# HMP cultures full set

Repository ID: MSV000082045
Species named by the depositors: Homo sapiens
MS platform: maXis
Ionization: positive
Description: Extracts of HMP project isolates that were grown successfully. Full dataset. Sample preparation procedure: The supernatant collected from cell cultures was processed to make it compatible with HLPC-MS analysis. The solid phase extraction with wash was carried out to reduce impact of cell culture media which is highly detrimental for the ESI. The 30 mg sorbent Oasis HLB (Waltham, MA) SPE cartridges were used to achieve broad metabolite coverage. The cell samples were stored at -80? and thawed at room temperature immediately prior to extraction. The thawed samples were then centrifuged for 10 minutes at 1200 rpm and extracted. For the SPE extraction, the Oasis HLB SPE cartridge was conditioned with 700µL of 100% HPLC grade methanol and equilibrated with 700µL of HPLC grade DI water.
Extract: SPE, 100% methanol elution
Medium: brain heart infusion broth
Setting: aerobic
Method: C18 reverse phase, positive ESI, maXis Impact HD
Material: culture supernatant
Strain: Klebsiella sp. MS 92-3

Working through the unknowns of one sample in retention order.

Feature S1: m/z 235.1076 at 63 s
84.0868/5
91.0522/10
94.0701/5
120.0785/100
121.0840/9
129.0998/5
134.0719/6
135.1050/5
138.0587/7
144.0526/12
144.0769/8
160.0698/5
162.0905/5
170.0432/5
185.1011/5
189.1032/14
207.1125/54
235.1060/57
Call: Tentatively CYCLO(-PHE-SER), O=C1NC(Cc2ccccc2)C(=O)NC1CO or a related isomer (C12H14N2O3, [M+H]+). Class: Carboxylic acids and derivatives. (p = 0.70).
Candidates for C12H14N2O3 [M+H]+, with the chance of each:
CYCLO(-PHE-SER), O=C1NC(Cc2ccccc2)C(=O)NC1CO (0.70)
other (0.30)
Peak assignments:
91.0522 C7H7+ (loss of C5H8N2O3)
120.0785 C8H10N+ (loss of C4H5NO3)
162.0905 C10H12NO+ (loss of C2H3NO2)
207.1125 C11H15N2O2+ (loss of CO)
235.1060 C12H15N2O3+ (precursor)

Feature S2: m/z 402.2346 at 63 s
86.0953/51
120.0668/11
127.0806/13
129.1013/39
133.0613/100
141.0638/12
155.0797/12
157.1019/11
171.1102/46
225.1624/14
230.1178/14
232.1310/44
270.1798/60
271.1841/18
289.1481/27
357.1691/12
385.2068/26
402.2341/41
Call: Best ion formula, uncertain: C17H32N5O6+. (p = 0.69).
Peak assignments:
86.0953 C5H12N+
120.0668 C7H8N2+•
129.1013 C6H13N2O+
133.0613 C7H7N3+•
141.0638 C6H9N2O2+
155.0797 C7H11N2O2+
232.1310 C14H18NO2+ (loss of C3H14N4O4)
270.1798 C13H24N3O3+ (loss of C4H8N2O3)
289.1481 C11H21N4O5+ (loss of C6H11NO)
385.2068 C17H29N4O6+ (loss of NH3)
402.2341 C17H32N5O6+ (precursor)

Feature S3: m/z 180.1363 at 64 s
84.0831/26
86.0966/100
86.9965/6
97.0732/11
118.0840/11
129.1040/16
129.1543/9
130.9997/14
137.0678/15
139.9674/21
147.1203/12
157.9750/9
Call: Fragments with one fitting formula: 86.0966 C5H12N+. Formula: undetermined. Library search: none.

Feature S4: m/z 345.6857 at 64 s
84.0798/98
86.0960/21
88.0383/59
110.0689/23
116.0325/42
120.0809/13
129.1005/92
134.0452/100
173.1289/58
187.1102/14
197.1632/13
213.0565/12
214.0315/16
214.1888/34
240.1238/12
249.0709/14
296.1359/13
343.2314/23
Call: Fragments with one fitting formula: 120.0809 C8H10N+, 116.0325 C4H6NO3+, 88.0383 C3H6NO2+, 86.0960 C5H12N+, 84.0798 C5H10N+. Formula: undetermined. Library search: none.

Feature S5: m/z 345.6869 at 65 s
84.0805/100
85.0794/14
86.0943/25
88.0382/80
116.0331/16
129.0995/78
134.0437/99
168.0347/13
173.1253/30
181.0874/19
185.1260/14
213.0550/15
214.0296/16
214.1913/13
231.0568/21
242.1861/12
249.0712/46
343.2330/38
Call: Fragments with one fitting formula: 116.0331 C4H6NO3+, 88.0382 C3H6NO2+, 84.0805 C5H10N+. Formula: undetermined. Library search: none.

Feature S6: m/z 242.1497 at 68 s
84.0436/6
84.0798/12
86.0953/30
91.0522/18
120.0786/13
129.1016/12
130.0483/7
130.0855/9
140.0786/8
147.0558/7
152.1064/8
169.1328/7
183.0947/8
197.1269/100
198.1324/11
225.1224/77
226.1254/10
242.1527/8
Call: Tentatively CC(C)CC1NC(=O)C(CCC(N)=O)NC1=O or a related isomer (C11H19N3O3, [M+H]+). Class: Carboxylic acids and derivatives. (p = 0.65).
Candidates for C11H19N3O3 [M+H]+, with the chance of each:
CC(C)CC1NC(=O)C(CCC(N)=O)NC1=O (0.65)
3-(5-butan-2-yl-3,6-dioxopiperazin-2-yl)propanamide, CCC(C)C1NC(=O)C(CCC(N)=O)NC1=O (in silico) (0.03)
other (0.32)
Peak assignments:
84.0436 C4H6NO+ (loss of C7H14N2O2)
84.0798 C5H10N+ (loss of C6H10N2O3)
86.0953 C5H12N+ (loss of C6H8N2O3)
91.0522 C7H7+ (loss of C4H13N3O3)
120.0786 C8H10N+ (loss of C3H10N2O3)
129.1016 C6H13N2O+ (loss of C5H7NO2)
130.0483 C5H8NO3+ (loss of C6H12N2)
130.0855 C6H12NO2+ (loss of C5H8N2O)
152.1064 C9H14NO+ (loss of C2H6N2O2)
169.1328 C9H17N2O+ (loss of C2H3NO2)
197.1269 C10H17N2O2+ (loss of CH3NO)
225.1224 C11H17N2O3+ (loss of NH3)

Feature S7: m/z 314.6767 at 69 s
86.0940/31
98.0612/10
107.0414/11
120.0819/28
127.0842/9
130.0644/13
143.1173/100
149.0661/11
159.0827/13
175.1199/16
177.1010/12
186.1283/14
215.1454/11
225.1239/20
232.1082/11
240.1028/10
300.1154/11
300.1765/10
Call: Formula: undetermined. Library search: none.

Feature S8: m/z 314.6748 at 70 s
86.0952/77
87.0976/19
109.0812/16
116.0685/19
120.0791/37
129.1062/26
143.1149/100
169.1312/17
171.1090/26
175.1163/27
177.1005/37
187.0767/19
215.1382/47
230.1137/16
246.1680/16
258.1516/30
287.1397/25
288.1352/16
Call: Fragments with one fitting formula: 86.0952 C5H12N+. Formula: undetermined. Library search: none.

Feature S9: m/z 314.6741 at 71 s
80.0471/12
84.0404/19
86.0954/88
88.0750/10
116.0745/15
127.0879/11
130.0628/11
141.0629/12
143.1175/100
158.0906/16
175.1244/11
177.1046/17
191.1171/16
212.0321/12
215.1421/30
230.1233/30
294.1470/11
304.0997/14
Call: Fragments with one fitting formula: 88.0750 C4H10NO+, 86.0954 C5H12N+. Formula: undetermined. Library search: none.

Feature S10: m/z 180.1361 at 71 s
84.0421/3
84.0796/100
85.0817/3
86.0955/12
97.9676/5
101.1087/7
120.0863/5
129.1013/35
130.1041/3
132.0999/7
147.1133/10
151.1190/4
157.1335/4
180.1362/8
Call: Fragments with one fitting formula: 86.0955 C5H12N+, 84.0796 C5H10N+. Formula: undetermined. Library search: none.

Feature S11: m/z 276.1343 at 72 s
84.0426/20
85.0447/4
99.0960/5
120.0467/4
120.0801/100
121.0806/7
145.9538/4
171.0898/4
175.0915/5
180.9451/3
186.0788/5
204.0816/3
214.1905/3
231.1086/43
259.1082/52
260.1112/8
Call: C14H18N3O3+; most likely C14H17N3O3 as [M+H]+. No structure assigned. This scan alone may not settle the call. (p = 0.87).
Peak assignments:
84.0426 C4H6NO+ (loss of C10H12N2O2)
120.0801 C8H10N+ (loss of C6H8N2O3)

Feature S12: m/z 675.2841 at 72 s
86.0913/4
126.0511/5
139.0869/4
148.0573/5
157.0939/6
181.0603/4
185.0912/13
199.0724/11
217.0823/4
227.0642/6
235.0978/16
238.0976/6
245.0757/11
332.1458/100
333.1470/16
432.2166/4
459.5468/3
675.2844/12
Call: C27H43N6O14+; most likely C27H42N6O14 as [M+H]+. No structure assigned. (p = 0.88).
Candidates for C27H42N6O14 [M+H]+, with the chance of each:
CC(C)C(NC(=O)C(CC(=O)O)NC(=O)C(N)CCC(=O)O)C(=O)N1CCCC1C(=O)NC(CO)C(=O)NC(CCC(=O)O)C(=O)O (in silico) (0.11)
CC(C)C(NC(=O)C(CCC(=O)O)NC(=O)C(N)CC(=O)O)C(=O)N1CCCC1C(=O)NC(CO)C(=O)NC(CCC(=O)O)C(=O)O (in silico) (0.04)
other (0.85)
Peak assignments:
181.0603 C8H9N2O3+
185.0912 C8H13N2O3+
235.0978 C16H13NO+•
675.2844 C27H43N6O14+ (precursor)

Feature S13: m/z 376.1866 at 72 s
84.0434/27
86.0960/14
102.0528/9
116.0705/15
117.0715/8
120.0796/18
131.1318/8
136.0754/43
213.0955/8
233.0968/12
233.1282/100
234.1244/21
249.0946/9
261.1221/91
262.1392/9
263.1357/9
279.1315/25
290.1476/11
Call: C19H26N3O5+; most likely C19H25N3O5 as [M+H]+. No structure assigned. (p = 0.82).
Candidates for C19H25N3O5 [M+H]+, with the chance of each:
Pro-Tyr-Pro, O=C(NC(Cc1ccc(O)cc1)C(=O)N1CCCC1C(=O)O)C1CCCN1 (0.20)
O=C(NC(Cc1cccc(O)c1)C(=O)N1CCCC1C(=O)O)C1CCCN1 (in silico) (0.04)
O=C(NC(Cc1ccccc1)C(=O)N1CCCC1C(=O)O)C1CC(O)CN1 (in silico) (0.03)
other (0.73)
Peak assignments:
84.0434 C4H6NO+
86.0960 C5H12N+
116.0705 C5H10NO2+
120.0796 C8H10N+
136.0754 C8H10NO+
233.1282 C13H17N2O2+ (loss of C6H9NO3)
234.1244 C17H16N+ (loss of C2H10N2O5)
261.1221 C14H17N2O3+ (loss of C5H9NO2)
262.1392 C10H20N3O5+ (loss of C9H6)
263.1357 C14H19N2O3+ (loss of C5H7NO2)
279.1315 C14H19N2O4+ (loss of C5H7NO)
290.1476 C15H20N3O3+ (loss of C4H6O2)

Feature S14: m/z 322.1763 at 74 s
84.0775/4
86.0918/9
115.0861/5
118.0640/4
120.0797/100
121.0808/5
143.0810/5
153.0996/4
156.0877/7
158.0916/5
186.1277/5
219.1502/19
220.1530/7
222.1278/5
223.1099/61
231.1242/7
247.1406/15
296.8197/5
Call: Likely Val-Phe-Gly, CC(C)C(N)C(=O)NC(Cc1ccccc1)C(=O)NCC(=O)O or a close isomer (C16H23N3O4, [M+H]+). (p = 0.74).
Candidates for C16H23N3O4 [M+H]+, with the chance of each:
Val-Phe-Gly, CC(C)C(N)C(=O)NC(Cc1ccccc1)C(=O)NCC(=O)O (0.74)
other (0.26)
Peak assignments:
115.0861 C5H11N2O+
118.0640 C8H8N+
120.0797 C8H10N+
143.0810 C6H11N2O2+ (loss of C10H13NO2)
158.0916 C6H12N3O2+ (loss of C10H12O2)
223.1099 C14H13N3+•
247.1406 C14H19N2O2+ (loss of C2H5NO2)

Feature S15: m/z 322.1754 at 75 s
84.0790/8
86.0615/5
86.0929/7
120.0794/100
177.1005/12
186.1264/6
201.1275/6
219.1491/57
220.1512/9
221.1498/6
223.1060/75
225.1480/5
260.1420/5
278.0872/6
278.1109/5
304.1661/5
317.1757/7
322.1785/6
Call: Likely Val-Phe-Gly, CC(C)C(N)C(=O)NC(Cc1ccccc1)C(=O)NCC(=O)O or a close isomer (C16H23N3O4, [M+H]+). Class: Polypeptides. (p = 0.75).
Candidates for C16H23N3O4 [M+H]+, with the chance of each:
Val-Phe-Gly, CC(C)C(N)C(=O)NC(Cc1ccccc1)C(=O)NCC(=O)O (0.75)
other (0.25)
Peak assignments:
84.0790 C5H10N+
120.0794 C8H10N+
177.1005 C10H13N2O+ (loss of C6H11NO3)
186.1264 C13H16N+ (loss of C3H8N2O4)
223.1060 C11H15N2O3+ (loss of C5H9NO)
225.1480 C13H21O3+ (loss of C3H3N3O)
278.1109 C13H16N3O4+ (loss of C3H8)
